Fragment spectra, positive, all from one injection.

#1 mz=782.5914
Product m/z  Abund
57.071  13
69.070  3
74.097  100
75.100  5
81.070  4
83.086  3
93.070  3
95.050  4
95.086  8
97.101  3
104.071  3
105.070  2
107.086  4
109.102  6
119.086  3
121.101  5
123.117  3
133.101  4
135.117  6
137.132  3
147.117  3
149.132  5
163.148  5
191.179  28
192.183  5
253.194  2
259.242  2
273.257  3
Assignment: By mass alone: 163.148 C12H19+, 149.132 C11H17+, 109.102 C8H13+, 95.086 C7H11+, 74.097 C4H12N+. No formula scored well. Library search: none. Elutes at 11.7 min.

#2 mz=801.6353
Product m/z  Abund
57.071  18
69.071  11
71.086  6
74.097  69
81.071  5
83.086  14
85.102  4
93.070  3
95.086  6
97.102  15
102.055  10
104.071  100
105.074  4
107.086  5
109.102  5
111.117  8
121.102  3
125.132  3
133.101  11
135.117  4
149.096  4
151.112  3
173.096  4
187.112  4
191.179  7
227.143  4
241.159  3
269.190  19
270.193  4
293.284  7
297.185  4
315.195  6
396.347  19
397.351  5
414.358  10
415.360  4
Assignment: By mass alone: 111.117 C8H15+, 104.071 C4H10NO2+, 102.055 C4H8NO2+, 97.102 C7H13+, 83.086 C6H11+. No formula scored well. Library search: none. Elutes at 11.7 min.

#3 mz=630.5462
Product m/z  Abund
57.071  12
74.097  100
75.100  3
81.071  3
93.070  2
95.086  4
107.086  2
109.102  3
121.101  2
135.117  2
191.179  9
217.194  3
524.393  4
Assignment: Tentative composition C40H72NO4+. Confidence 0.69. Elutes at 11.7 min.

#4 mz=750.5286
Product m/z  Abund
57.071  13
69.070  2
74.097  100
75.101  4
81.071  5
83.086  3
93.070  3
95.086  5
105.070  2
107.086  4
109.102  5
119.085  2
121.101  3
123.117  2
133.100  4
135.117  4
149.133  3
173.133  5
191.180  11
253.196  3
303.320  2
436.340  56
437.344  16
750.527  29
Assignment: By mass alone: 109.102 C8H13+, 95.086 C7H11+. No formula scored well. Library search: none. Elutes at 11.8 min.

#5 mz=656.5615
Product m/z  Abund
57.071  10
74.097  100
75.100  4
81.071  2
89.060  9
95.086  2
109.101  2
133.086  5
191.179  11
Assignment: Candidate ion formulas, none certain: C42H74NO4+ 0.73. Under C42H74NO4+: main product ions: 191.179 C14H23+, 57.071 C4H9+. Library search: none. Elutes at 11.8 min.

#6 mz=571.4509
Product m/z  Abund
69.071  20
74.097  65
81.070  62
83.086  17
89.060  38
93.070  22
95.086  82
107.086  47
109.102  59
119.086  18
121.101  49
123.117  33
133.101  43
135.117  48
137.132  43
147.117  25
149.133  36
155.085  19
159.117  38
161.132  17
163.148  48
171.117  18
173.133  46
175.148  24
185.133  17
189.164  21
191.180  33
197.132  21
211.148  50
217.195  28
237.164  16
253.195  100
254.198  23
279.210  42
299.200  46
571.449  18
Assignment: Fragments: 253.195 C19H25+, 95.086 C7H11+. C40H59O2+; most likely C40H58O2 as [M+H]+. No structure assigned. Confidence 0.77. Elutes at 11.8 min.

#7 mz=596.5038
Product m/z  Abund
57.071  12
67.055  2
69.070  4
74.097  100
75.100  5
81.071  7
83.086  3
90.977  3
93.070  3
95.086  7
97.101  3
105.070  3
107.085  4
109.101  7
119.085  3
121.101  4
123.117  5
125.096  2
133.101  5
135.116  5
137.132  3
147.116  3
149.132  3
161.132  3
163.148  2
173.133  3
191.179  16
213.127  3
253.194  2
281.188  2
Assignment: Candidate ion formulas, none certain: C39H66NO3+ 0.67. Under C39H66NO3+: fragments: 191.179 C14H23+, 74.097 C4H12N+. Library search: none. Elutes at 11.8 min.

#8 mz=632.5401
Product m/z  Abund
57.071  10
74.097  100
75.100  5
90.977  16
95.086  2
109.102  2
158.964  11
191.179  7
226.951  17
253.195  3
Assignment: By mass alone: 74.097 C4H12N+. Candidate ion formulas, none certain: C43H70NO2+ 0.68. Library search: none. Elutes at 11.8 min.

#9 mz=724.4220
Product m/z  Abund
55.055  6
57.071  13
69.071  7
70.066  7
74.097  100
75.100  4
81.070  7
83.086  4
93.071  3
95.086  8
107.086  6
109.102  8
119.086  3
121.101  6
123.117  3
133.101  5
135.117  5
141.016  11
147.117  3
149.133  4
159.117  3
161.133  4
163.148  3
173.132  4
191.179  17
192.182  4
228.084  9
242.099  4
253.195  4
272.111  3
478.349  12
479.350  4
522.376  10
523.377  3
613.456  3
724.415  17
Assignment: By mass alone: 109.102 C8H13+, 95.086 C7H11+, 81.070 C6H9+, 74.097 C4H12N+, 70.066 C4H8N+. No formula scored well. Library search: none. Elutes at 11.8 min.

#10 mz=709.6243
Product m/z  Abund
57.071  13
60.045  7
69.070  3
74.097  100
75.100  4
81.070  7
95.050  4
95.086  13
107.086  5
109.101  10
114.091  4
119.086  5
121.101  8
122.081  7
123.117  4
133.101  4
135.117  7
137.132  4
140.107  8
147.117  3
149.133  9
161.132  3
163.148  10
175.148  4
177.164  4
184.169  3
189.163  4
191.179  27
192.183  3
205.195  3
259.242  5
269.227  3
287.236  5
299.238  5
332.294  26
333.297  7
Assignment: Candidate ion formulas, none certain: C46H81N2O3+ 0.68. If right, neutral C46H80N2O3, [M+H]+. Under C46H81N2O3+: assigned ions: 332.294 C22H38NO+, 191.179 C14H23+, 74.097 C4H12N+, 57.071 C4H9+. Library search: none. Elutes at 11.9 min.

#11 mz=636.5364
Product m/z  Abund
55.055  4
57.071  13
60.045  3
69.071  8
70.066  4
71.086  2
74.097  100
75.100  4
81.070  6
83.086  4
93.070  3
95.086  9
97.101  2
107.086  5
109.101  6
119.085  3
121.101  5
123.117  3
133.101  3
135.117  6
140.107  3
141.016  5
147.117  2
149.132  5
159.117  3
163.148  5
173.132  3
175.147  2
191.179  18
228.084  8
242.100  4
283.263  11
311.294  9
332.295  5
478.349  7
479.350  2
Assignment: By mass alone: 163.148 C12H19+, 109.101 C8H13+, 95.086 C7H11+, 81.070 C6H9+, 74.097 C4H12N+. Candidate ion formulas, none certain: C42H70NO3+ 0.17. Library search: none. Elutes at 11.9 min.

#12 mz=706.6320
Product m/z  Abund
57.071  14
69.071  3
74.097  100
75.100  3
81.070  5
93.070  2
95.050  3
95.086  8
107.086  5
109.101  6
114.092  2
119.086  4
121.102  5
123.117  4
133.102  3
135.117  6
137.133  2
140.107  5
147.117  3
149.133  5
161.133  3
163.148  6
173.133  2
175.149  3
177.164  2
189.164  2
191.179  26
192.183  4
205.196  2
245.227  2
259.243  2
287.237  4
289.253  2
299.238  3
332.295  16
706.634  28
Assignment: Probably Cer 42:0;O4, C42H85NO5, as [M+Na]+. Another ion of the same compound would help confirm this. Confidence 0.81. Elutes at 11.9 min.

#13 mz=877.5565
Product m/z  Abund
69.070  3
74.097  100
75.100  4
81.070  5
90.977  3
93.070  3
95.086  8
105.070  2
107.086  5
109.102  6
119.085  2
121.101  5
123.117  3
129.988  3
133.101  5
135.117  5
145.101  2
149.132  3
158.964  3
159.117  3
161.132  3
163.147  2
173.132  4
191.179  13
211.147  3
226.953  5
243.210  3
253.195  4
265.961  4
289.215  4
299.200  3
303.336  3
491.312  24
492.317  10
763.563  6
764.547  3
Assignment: By mass alone: 109.102 C8H13+, 95.086 C7H11+, 81.070 C6H9+, 74.097 C4H12N+. No formula scored well. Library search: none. Elutes at 11.9 min.

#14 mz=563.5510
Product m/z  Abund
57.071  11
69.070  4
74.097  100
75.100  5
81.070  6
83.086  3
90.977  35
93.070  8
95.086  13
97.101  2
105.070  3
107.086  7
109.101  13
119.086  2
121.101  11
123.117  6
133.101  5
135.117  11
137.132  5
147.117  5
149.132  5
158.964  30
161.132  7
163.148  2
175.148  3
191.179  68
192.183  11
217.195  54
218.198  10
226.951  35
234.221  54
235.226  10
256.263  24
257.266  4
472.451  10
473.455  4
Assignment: Tentative composition C36H71N2O2+. The call may need more than this one scan. Confidence 0.55. Elutes at 11.9 min.

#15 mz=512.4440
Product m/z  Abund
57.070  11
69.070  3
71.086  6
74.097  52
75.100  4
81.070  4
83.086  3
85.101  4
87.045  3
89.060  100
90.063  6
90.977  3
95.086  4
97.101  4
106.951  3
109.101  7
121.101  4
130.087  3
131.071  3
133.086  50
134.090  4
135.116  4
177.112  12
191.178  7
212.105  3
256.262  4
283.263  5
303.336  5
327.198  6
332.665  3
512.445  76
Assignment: Fragments: 109.101 C8H13+, 71.086 C5H11+, 57.070 C4H9+. Tentative composition C34H58NO2+. Confidence 0.71. Elutes at 11.9 min.

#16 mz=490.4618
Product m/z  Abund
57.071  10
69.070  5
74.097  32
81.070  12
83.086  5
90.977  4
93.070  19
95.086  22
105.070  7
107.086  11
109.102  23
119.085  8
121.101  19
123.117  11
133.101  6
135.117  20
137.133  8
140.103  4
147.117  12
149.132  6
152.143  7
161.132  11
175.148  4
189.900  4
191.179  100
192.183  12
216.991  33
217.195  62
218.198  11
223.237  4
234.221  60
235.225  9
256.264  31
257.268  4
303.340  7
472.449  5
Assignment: Tentative composition C32H60NO2+. Another ion of the same compound would help confirm this. Confidence 0.76. Elutes at 11.9 min.

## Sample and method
Source given for the study: environmental samples
MS platform: Q Exactive HF
Preparation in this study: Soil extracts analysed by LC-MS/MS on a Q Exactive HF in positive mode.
Method: positive mode LC-MS/MS, Q Exactive HF
Setting: forest
Material: forest soil
Title: Tuebingen Forest Soil Meta-Metabolome
MassIVE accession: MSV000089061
